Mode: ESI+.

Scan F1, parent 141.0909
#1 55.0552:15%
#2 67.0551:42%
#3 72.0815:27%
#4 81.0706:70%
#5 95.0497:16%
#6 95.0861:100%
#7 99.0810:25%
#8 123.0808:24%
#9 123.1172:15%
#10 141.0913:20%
Ion C8H13O2+, likely [M+H]+ of C8H12O2; structure open. RT 10.7 min.
Assigned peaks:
55.0552 C4H7+
67.0551 C5H7+
81.0706 C6H9+
95.0497 C6H7O+
95.0861 C7H11+
99.0810 C6H11O+
123.0808 C8H11O+
141.0913 C8H13O2+ precursor

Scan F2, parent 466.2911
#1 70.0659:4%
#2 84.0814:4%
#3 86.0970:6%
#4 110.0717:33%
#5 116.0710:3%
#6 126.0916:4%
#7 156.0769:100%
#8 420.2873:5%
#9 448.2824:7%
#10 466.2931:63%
Ion C24H40N3O6+, likely [M+H]+ of C24H39N3O6; structure open. Likely class: Carboxylic acids and derivatives. RT 9.9 min.
Assigned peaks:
86.0970 C5H12N+
110.0717 C5H8N3+
156.0769 C6H10N3O2+
420.2873 C23H38N3O4+
448.2824 C24H38N3O5+
466.2931 C24H40N3O6+ precursor

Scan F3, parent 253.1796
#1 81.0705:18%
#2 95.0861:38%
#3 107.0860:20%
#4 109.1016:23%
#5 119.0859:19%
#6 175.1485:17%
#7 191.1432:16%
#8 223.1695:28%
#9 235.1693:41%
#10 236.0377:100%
Ion C15H25O3+, likely [M+H]+ of C15H24O3; structure open. RT 10.2 min.
Assigned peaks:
81.0705 C6H9+
95.0861 C7H11+
107.0860 C8H11+
109.1016 C8H13+
119.0859 C9H11+
175.1485 C13H19+
191.1432 C13H19O+
223.1695 C14H23O2+
235.1693 C15H23O2+

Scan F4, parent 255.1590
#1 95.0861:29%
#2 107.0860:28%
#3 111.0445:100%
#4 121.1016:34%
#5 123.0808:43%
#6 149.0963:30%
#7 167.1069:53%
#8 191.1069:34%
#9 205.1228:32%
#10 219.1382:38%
Ion C14H23O4+, likely [M+H]+ of C14H22O4; structure open. RT 11.2 min.
Assigned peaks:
95.0861 C7H11+
107.0860 C8H11+
111.0445 C6H7O2+
121.1016 C9H13+
123.0808 C8H11O+
149.0963 C10H13O+
167.1069 C10H15O2+
191.1069 C12H15O2+
205.1228 C13H17O2+
219.1382 C14H19O2+

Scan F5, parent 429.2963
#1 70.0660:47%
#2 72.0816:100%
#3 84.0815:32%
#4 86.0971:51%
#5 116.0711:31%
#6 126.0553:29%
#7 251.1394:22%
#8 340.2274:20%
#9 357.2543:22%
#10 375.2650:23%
Ion C22H41N2O6+, likely [M+H]+ of C22H40N2O6; structure open. RT 9.4 min.
Assigned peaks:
70.0660 C4H8N+
72.0816 C4H10N+
84.0815 C5H10N+
86.0971 C5H12N+
116.0711 C5H10NO2+
126.0553 C6H8NO2+
340.2274 C22H30NO2+
357.2543 C22H33N2O2+
375.2650 C22H35N2O3+

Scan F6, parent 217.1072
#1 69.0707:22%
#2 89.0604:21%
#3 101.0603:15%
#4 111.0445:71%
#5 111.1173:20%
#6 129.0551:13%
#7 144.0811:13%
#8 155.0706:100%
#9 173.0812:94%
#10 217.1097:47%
Low-mass fragments fit 144.0811 C10H10N+, 111.1173 C8H15+, 111.0445 C6H7O2+, 101.0603 C5H9O2+, 89.0604 C4H9O2+, 69.0707 C5H9+. Commonly read as 89.0604 (polyethylene glycol unit), though other structures fit. No confident formula. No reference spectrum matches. RT 9.5 min.

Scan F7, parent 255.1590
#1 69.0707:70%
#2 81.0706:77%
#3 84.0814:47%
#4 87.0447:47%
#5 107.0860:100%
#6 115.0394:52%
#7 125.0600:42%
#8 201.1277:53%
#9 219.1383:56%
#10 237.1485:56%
Mass differences fit H2O to 237.1485, 2 H2O to 219.1383, 3 H2O to 201.1277. Low-mass fragments fit 115.0394 C5H7O3+, 107.0860 C8H11+, 87.0447 C4H7O2+, 84.0814 C5H10N+, 81.0706 C6H9+, 69.0707 C5H9+. Commonly read as 84.0814 (lysine or pipecolate immonium), though other structures fit. No confident formula. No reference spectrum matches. RT 9.4 min.

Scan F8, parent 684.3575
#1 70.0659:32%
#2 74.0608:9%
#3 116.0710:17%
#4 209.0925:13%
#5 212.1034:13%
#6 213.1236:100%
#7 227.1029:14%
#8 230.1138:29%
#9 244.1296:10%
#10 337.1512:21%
Ion C30H50N7O11+, likely [M+H]+ of C30H49N7O11; structure open. RT 9.2 min.
Ranked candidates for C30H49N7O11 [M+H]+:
CC(=O)NC(C(=O)NC(C(=O)NC(CCC(N)=O)C(=O)NC(C(=O)N1CCCC1C(=O)N1CCCC1C(=O)O)C(C)C)C(C)O)C(C)O (in silico) 0.20
other 0.80
Assigned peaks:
70.0659 C4H8N+
74.0608 C3H8NO+
116.0710 C5H10NO2+
209.0925 C10H13N2O3+
212.1034 C9H14N3O3+
213.1236 C10H17N2O3+
227.1029 C10H15N2O4+
230.1138 C9H16N3O4+
244.1296 C10H18N3O4+

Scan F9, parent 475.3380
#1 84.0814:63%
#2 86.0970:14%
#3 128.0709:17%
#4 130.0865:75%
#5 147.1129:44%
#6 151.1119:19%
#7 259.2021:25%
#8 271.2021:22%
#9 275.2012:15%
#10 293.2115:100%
Tentative composition C24H47N2O7+. RT 9.9 min.
Assigned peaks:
84.0814 C5H10N+
86.0970 C5H12N+
128.0709 C6H10NO2+
130.0865 C6H12NO2+
147.1129 C6H15N2O2+
151.1119 C10H15O+
259.2021 C13H27N2O3+
271.2021 C14H27N2O3+

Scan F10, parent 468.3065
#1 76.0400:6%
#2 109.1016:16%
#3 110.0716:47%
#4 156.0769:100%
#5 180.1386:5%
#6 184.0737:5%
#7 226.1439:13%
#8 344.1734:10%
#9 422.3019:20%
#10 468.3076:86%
Ion C24H42N3O6+, likely [M+H]+ of C24H41N3O6; structure open. Likely class: Carboxylic acids and derivatives. RT 10.4 min.
Assigned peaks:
76.0400 C2H6NO2+
109.1016 C8H13+
110.0716 C5H8N3+
156.0769 C6H10N3O2+
180.1386 C11H18NO+
226.1439 C12H20NO3+
422.3019 C23H40N3O4+
468.3076 C24H42N3O6+ precursor

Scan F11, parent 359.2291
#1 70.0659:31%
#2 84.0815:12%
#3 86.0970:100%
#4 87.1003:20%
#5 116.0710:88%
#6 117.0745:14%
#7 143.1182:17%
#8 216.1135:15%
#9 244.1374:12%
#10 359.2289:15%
Tentative composition C16H31N4O5+. RT 9.3 min.
Assigned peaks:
70.0659 C4H8N+
84.0815 C5H10N+
86.0970 C5H12N+
116.0710 C5H10NO2+
143.1182 C7H15N2O+
359.2289 C16H31N4O5+ precursor

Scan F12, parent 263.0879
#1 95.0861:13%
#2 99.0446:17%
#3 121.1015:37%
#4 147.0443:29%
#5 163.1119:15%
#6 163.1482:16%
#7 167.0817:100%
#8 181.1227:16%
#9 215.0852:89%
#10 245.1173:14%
Tentative composition C10H19N2O2S2+. RT 10.4 min.
Ranked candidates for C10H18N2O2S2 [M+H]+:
3,6-bis(2-methylsulfanylethyl)piperazine-2,5-dione, CSCCC1NC(=O)C(CCSC)NC1=O 0.43
other 0.57
Assigned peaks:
95.0861 C7H11+
99.0446 C5H7O2+
121.1015 C9H13+
167.0817 C8H11N2O2+
215.0852 C9H15N2O2S+

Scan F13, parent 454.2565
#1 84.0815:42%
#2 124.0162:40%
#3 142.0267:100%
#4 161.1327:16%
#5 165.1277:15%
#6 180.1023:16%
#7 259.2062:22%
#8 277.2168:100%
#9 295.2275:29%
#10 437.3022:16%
Low-mass fragments fit 161.1327 C12H17+, 84.0815 C5H10N+. Commonly read as 84.0815 (lysine or pipecolate immonium), though other structures fit. Tentative formulas, best first: C20H41NO8P+ 0.32. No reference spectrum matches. RT 11.0 min.

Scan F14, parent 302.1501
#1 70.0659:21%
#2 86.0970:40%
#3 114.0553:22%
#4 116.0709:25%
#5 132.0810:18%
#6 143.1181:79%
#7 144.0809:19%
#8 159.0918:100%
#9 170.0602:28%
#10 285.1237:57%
[M+H]+ of C16H19N3O3; probably trp-pro, NC(Cc1c[nH]c2ccccc12)C(=O)N1CCCC1C(=O)O or a near isomer. Likely class: Carboxylic acids and derivatives. RT 9.2 min.
Ranked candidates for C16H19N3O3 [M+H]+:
trp-pro, NC(Cc1c[nH]c2ccccc12)C(=O)N1CCCC1C(=O)O 0.80
other 0.20
Assigned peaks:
70.0659 C4H8N+
86.0970 C5H12N+
114.0553 C5H8NO2+
116.0709 C5H10NO2+
132.0810 C9H10N+
143.1181 C7H15N2O+
144.0809 C10H10N+
159.0918 C10H11N2+
170.0602 C11H8NO+
285.1237 C16H17N2O3+

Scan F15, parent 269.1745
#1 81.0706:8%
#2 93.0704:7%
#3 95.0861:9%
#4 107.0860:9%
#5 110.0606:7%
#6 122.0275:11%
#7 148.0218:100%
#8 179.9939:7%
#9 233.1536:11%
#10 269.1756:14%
Tentative composition C15H25O4+. Some main peaks are unassigned, so the spectrum may be mixed. RT 10.3 min.

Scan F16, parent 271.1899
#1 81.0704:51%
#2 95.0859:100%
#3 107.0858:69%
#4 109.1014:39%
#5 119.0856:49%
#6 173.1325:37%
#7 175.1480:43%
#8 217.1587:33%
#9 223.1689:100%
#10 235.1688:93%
Ion C15H27O4+, likely [M+H]+ of C15H26O4; structure open. RT 9.9 min.
Ranked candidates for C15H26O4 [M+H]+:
CC1CCC2C(C)(C)CC(C)(CO)C2(O)C1C(=O)O 0.05
CC1(CO)C(O)CCC2(C)C1CCCC21OCCO1 0.05
other 0.90
Assigned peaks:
81.0704 C6H9+
95.0859 C7H11+
107.0858 C8H11+
109.1014 C8H13+
119.0856 C9H11+
173.1325 C13H17+
175.1480 C13H19+
217.1587 C15H21O+

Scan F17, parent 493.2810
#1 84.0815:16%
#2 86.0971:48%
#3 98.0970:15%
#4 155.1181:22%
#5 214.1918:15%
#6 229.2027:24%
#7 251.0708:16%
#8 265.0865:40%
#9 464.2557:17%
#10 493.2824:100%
Tentative composition C28H37N4O4+. RT 9.7 min.
Ranked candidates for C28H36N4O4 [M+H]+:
O=C1C2c3cc(ccc3OC2c2ccc(O)cc2)C2CC(O)=NCCCN1CCCCNCCCN2 0.21
other 0.79
Assigned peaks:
84.0815 C5H10N+
86.0971 C5H12N+
98.0970 C6H12N+
155.1181 C8H15N2O+
214.1918 C11H24N3O+
229.2027 C11H25N4O+
251.0708 C16H11O3+
265.0865 C17H13O3+
464.2557 C27H34N3O4+
493.2824 C28H37N4O4+ precursor

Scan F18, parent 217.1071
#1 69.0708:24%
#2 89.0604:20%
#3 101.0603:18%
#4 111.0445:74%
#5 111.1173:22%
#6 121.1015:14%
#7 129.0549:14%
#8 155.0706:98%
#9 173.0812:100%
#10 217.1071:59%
Ion C10H17O5+, likely [M+H]+ of C10H16O5; structure open. RT 11.3 min.
Ranked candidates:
Lactone G (AA-DEG), O=C1CCCCC(=O)OCCOCCO1 as [M+H]+ 0.30
bis(2-hydroxyethyl) hexanedioate, O=C(CCCCC(=O)OCCO)OCCO as [M+H-H2O]+ 0.10
6-[2-(2-hydroxyethoxy)ethoxy]-6-oxohexanoic acid, O=C(O)CCCCC(=O)OCCOCCO as [M+H-H2O]+ 0.09
other 0.51
Assigned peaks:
69.0708 C5H9+
89.0604 C4H9O2+
101.0603 C5H9O2+
111.0445 C6H7O2+
111.1173 C8H15+
121.1015 C9H13+
129.0549 C6H9O3+
155.0706 C8H11O3+
173.0812 C8H13O4+
217.1071 C10H17O5+ precursor

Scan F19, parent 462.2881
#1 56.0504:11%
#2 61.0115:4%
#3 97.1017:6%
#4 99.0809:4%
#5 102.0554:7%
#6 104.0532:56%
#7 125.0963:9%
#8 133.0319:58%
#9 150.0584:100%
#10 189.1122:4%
Tentative composition C23H44NO6S+. RT 10.0 min.
Assigned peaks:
56.0504 C3H6N+
97.1017 C7H13+
102.0554 C4H8NO2+
104.0532 C4H10NS+
125.0963 C8H13O+
133.0319 C5H9O2S+
150.0584 C5H12NO2S+

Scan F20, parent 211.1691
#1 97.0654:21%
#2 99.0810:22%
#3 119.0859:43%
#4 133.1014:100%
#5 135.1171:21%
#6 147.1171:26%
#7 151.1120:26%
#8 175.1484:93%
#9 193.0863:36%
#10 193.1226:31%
Mass differences fit 2 H2O to 175.1484. Low-mass fragments fit 135.1171 C10H15+, 99.0810 C6H11O+, 97.0654 C6H9O+. No confident formula. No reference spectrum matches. RT 10.5 min.

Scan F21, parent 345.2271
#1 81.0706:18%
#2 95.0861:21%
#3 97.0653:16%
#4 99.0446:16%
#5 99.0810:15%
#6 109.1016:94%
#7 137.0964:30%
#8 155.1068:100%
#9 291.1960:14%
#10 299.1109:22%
Tentative composition C18H33O6+. RT 10.7 min.
Assigned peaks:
81.0706 C6H9+
95.0861 C7H11+
97.0653 C6H9O+
99.0446 C5H7O2+
99.0810 C6H11O+
109.1016 C8H13+
137.0964 C9H13O+
155.1068 C9H15O2+
291.1960 C18H27O3+

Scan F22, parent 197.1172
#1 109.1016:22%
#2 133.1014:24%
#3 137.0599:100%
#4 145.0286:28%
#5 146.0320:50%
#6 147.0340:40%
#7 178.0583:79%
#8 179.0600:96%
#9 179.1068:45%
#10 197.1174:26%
Tentative composition C11H17O3+. RT 10.8 min.

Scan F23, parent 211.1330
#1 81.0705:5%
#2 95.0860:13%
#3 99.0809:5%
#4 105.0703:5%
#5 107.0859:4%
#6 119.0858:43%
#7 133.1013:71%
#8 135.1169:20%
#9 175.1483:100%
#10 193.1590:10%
Ion C12H19O3+, likely [M+H]+ of C12H18O3; structure open. RT 11.4 min.
Assigned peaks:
81.0705 C6H9+
95.0860 C7H11+
99.0809 C6H11O+
105.0703 C8H9+
107.0859 C8H11+
119.0858 C9H11+
133.1013 C10H13+
135.1169 C10H15+

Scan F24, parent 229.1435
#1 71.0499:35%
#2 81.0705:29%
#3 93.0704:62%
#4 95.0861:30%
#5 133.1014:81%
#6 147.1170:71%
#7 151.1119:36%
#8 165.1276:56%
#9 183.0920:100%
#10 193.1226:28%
Mass differences fit 2 H2O to 193.1226, CH2O2 + H2O to 165.1276. Low-mass fragments fit 95.0861 C7H11+, 93.0704 C7H9+, 81.0705 C6H9+, 71.0499 C4H7O+. No confident formula. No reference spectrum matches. RT 9.5 min.

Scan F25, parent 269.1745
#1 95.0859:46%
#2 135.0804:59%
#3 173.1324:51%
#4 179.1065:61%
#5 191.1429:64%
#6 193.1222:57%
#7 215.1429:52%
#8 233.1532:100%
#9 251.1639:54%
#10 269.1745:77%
Ion C15H25O4+, likely [M+H]+ of C15H24O4; structure open. RT 9.7 min.
Ranked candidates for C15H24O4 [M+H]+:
Deoxydihydro-artemisinin, CC1CCC2C(C)C(O)OC3OC4(C)CCC1C32O4 0.09
CC1CCC2C(C)COC3OC4(C)CCC1C32OO4 0.03
other 0.88
Assigned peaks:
95.0859 C7H11+
135.0804 C9H11O+
173.1324 C13H17+
179.1065 C11H15O2+
191.1429 C13H19O+
193.1222 C12H17O2+
215.1429 C15H19O+
251.1639 C15H23O3+
269.1745 C15H25O4+ precursor

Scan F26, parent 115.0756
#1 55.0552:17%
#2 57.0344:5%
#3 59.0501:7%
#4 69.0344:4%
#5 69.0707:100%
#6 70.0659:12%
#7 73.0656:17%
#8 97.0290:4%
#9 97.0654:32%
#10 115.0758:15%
Mass differences fit H2O to 97.0654, C2H2O to 73.0656, CH2O2 to 69.0707, C2H4O2 to 55.0552. Low-mass fragments fit 97.0654 C6H9O+, 73.0656 C4H9O+, 70.0659 C4H8N+, 69.0707 C5H9+, 59.0501 C3H7O+, 55.0552 C4H7+. No confident formula. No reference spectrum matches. RT 11.0 min.

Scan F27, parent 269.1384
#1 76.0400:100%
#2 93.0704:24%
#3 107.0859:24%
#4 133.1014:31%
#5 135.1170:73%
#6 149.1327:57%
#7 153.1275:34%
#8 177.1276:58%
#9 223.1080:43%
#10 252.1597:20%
Ion formula C14H21O5+; adduct and structure open. A better scan would help confirm this. RT 11.3 min.
Assigned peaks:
93.0704 C7H9+
107.0859 C8H11+
133.1014 C10H13+
135.1170 C10H15+
149.1327 C11H17+
153.1275 C10H17O+
177.1276 C12H17O+

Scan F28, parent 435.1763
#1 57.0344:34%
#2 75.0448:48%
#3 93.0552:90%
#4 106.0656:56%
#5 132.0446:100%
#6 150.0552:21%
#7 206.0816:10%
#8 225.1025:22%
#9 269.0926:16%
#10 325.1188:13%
Ion C21H27N2O8+, likely [M+H]+ of C21H26N2O8; structure open. Likely class: Benzene and substituted derivatives. RT 10.7 min.
Ranked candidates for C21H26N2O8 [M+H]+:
O=C(Nc1ccc(Cc2ccc(NC(=O)OCC(O)CO)cc2)cc1)OCC(O)CO (in silico) 0.20
O=C(Nc1ccc(Cc2ccc(NC(=O)OC(CO)CO)cc2)cc1)OC(CO)CO 0.03
other 0.77
Assigned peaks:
57.0344 C3H5O+
75.0448 C3H7O2+
93.0552 C3H9O3+
106.0656 C7H8N+
132.0446 C8H6NO+
150.0552 C8H8NO2+
206.0816 C11H12NO3+
225.1025 C14H13N2O+
269.0926 C15H13N2O3+
325.1188 C18H17N2O4+

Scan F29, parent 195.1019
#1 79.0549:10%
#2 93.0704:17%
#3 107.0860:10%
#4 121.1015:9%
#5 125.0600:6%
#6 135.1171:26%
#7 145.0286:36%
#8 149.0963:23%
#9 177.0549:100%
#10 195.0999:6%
Ion C11H15O3+, likely [M+H]+ of C11H14O3; structure open. Some main peaks are unassigned, so the spectrum may be mixed. RT 11.4 min.

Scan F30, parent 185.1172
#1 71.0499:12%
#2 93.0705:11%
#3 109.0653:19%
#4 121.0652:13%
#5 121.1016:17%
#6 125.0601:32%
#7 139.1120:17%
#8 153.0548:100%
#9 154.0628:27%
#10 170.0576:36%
Ion C10H17O3+, likely [M+H]+ of C10H16O3; structure open. RT 10.8 min.

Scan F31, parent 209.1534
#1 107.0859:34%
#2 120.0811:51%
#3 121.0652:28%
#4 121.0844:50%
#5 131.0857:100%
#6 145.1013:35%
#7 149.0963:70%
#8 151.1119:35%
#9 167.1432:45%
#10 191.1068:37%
Mass differences fit C2H2O to 167.1432. Low-mass fragments fit 107.0859 C8H11+. No confident formula. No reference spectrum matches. RT 10.7 min.

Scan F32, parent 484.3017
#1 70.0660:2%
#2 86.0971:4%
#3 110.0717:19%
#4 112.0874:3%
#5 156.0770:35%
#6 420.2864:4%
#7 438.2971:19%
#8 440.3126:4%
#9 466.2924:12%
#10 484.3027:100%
Tentative composition C24H42N3O7+. This ion alone may not settle the call. RT 10.2 min.
Assigned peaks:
70.0660 C4H8N+
86.0971 C5H12N+
110.0717 C5H8N3+
112.0874 C5H10N3+
156.0770 C6H10N3O2+
420.2864 C23H38N3O4+
438.2971 C23H40N3O5+
440.3126 C23H42N3O5+
466.2924 C24H40N3O6+
484.3027 C24H42N3O7+ precursor

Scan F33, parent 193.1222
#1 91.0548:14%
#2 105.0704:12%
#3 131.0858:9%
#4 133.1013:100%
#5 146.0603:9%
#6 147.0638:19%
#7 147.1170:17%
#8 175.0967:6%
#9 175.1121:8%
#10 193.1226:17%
[M+H-H2O]+ of C12H18O3, probably Jasmonic acid, CCC=CCC1C(=O)CCC1CC(=O)O. RT 10.4 min.
Ranked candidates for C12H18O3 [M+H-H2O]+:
Jasmonic acid, CCC=CCC1C(=O)CCC1CC(=O)O 0.74
other 0.26
Assigned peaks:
91.0548 C7H7+
105.0704 C8H9+
131.0858 C10H11+
133.1013 C10H13+
147.1170 C11H15+
175.1121 C12H15O+
193.1226 C12H17O2+ precursor

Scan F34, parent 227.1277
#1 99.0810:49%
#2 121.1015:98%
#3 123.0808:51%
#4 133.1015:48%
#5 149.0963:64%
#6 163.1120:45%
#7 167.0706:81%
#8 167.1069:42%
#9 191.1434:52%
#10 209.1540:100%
Ion C12H19O4+, likely [M+H]+ of C12H18O4; structure open. RT 11.1 min.
Assigned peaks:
99.0810 C6H11O+
121.1015 C9H13+
123.0808 C8H11O+
133.1015 C10H13+
149.0963 C10H13O+
163.1120 C11H15O+
167.0706 C9H11O3+
167.1069 C10H15O2+

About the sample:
Organism: Mus musculus
Acquired on: Q-Exactive
Study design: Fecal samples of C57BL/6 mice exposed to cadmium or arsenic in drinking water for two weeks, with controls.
Strain: C57BL/6
Time: 2 weeks exposure
Material: feces
Medium: drinking water
Method: nanoLC Q-Exactive positive DDA
Dataset: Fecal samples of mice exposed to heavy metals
